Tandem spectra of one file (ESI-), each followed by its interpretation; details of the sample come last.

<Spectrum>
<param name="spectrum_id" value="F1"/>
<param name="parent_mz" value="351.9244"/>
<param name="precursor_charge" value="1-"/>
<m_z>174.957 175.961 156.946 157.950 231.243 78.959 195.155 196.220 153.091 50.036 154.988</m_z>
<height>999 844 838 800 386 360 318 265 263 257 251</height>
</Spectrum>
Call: Reads as inorganic or metal-containing ion. tR 1131 s. Energy setting: 40.

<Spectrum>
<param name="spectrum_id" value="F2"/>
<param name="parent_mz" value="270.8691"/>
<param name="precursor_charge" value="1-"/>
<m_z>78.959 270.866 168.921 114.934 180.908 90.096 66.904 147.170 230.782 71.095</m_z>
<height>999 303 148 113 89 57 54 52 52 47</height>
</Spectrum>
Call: Reads as inorganic or metal-containing ion. tR 1139 s. Energy setting: 40.

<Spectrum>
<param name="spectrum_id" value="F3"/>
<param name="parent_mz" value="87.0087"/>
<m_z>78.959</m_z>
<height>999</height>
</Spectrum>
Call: Ion formula probably C3H3O3-. Much of the strong signal is not assigned to this ion. The spectrum may be mixed. tR 1130 s. Energy setting: 40.

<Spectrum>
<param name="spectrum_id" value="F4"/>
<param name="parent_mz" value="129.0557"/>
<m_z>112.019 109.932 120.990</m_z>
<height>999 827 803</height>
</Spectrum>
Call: Ion formula probably C6H9O3-. The spectrum may be mixed. tR 1135 s. Energy setting: 40.

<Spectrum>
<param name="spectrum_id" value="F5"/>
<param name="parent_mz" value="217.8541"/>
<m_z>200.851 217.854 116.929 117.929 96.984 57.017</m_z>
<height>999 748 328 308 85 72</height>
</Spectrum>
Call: Reads as inorganic or metal-containing ion. tR 1139 s. Energy setting: 40.

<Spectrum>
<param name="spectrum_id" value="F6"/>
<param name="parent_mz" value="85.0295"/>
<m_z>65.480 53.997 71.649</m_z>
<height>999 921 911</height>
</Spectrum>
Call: Composition C4H5O2-; not identified further. May be an in-source fragment. Much of the strong signal is not assigned to this ion. tR 1130 s. Energy setting: 40.

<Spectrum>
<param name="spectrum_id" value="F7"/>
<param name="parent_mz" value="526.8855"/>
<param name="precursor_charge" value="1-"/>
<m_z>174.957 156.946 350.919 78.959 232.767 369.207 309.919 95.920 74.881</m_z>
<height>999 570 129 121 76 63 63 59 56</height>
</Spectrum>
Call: Reads as inorganic or metal-containing ion. tR 1130 s. Energy setting: 40.

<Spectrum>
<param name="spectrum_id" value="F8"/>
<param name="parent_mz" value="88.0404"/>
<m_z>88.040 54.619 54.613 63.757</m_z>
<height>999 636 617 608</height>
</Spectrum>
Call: Ion formula probably C3H6NO2-. A better scan would help confirm this. Much of the strong signal is not assigned to this ion. tR 1137 s. Energy setting: 40.

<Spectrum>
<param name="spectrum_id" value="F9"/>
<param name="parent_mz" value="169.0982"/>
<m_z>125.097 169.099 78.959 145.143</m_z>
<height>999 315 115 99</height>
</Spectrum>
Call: Composition C8H13N2O2-; not identified further. A better scan would help confirm this. The spectrum may be mixed. tR 1134 s. Energy setting: 40.

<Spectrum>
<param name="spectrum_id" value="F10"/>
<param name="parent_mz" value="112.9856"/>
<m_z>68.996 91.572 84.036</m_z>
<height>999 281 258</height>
<ann>"CF3- (loss of CO2)" "" ""</ann>
</Spectrum>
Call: Likely Trifluoroacetic acid, O=C(O)C(F)(F)F (C2HF3O2, [M-H]-). tR 1134 s. Energy setting: 40.
Ranked candidates for C2HF3O2 [M-H]-: Trifluoroacetic acid, O=C(O)C(F)(F)F: 78%; none of these: 22%

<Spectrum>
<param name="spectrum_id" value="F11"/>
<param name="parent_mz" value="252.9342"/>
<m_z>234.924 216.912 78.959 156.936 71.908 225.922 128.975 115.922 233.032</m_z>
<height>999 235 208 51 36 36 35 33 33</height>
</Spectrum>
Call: Reads as inorganic or metal-containing ion. tR 1134 s. Energy setting: 40.

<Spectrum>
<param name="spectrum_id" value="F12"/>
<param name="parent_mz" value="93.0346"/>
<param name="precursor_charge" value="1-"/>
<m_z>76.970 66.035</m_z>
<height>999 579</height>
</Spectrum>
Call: Ion formula probably C6H5O-. Much of the strong signal is not assigned to this ion. tR 1141 s. Energy setting: 40.

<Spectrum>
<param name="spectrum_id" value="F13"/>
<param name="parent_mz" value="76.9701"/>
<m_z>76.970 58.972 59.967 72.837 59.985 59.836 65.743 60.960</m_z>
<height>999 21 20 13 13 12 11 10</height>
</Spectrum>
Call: Reads as inorganic or metal-containing ion. tR 1130 s. Energy setting: 40.

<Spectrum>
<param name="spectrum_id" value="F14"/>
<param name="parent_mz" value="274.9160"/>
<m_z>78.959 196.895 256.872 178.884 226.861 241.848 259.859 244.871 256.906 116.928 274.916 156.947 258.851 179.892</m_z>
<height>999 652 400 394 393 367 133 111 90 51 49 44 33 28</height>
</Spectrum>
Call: Reads as inorganic or metal-containing ion. The spectrum may be mixed. tR 1137 s. Energy setting: 40.

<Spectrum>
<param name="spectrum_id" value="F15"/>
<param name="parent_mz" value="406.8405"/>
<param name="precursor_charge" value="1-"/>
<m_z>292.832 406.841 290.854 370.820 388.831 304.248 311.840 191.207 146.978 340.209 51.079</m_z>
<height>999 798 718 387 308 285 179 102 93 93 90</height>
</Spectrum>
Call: Reads as inorganic or metal-containing ion. tR 1135 s. Energy setting: 40.

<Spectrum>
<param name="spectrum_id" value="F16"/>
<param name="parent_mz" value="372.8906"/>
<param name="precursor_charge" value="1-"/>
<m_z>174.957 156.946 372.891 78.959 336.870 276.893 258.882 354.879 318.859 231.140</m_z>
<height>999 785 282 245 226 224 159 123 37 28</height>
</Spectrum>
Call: Reads as inorganic or metal-containing ion. The spectrum may be mixed. tR 1131 s. Energy setting: 40.

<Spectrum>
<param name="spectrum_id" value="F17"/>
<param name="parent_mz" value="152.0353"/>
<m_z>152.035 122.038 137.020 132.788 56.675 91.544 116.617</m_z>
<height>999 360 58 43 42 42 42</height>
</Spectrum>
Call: Ion C7H6NO3-, likely [M-H]- of C7H7NO3; structure open. tR 1131 s. Energy setting: 40.

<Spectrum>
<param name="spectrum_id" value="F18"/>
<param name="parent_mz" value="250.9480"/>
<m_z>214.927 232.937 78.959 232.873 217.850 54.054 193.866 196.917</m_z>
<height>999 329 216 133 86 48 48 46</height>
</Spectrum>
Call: Reads as inorganic or metal-containing ion. The spectrum may be mixed. tR 1140 s. Energy setting: 40.

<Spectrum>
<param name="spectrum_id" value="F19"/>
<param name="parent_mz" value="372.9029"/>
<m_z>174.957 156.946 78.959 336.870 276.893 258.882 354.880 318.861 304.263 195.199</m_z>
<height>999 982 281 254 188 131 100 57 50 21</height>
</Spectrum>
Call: Reads as inorganic or metal-containing ion. tR 1130 s. Energy setting: 40.

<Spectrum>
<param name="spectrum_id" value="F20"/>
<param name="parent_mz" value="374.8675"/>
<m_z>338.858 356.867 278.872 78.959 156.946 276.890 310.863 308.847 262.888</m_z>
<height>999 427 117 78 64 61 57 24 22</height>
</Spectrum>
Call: Reads as inorganic or metal-containing ion. The spectrum may be mixed. tR 1133 s. Energy setting: 40.

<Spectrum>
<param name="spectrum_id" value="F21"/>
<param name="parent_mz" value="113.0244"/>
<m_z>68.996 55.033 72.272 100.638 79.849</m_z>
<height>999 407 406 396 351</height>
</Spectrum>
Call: Ion formula probably C5H5O3-. A better scan would help confirm this. Much of the strong signal is not assigned to this ion. The spectrum may be mixed. tR 1131 s. Energy setting: 40.

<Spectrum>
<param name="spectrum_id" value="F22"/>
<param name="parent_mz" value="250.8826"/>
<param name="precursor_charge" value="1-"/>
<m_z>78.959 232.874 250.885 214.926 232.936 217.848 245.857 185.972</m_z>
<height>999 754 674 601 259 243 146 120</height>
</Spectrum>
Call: Reads as inorganic or metal-containing ion. tR 1133 s. Energy setting: 40.

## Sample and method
Instrument: Thermo Q Exactive HF-X Orbitrap
Run type: pooled QC
Method: negative ion data-dependent MS/MS
Run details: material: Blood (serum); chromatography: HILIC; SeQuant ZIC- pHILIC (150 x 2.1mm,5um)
Project: Aromatic Microbial Metabolite Hippuric Acid Potentiates Pro-Inflammatory Responses in Macrophages through TLR-MyD88 Signaling and Lipid Remodeling - Non-targeted metabolomics of C57BL/6 mice infected with Escherichia coli
Repository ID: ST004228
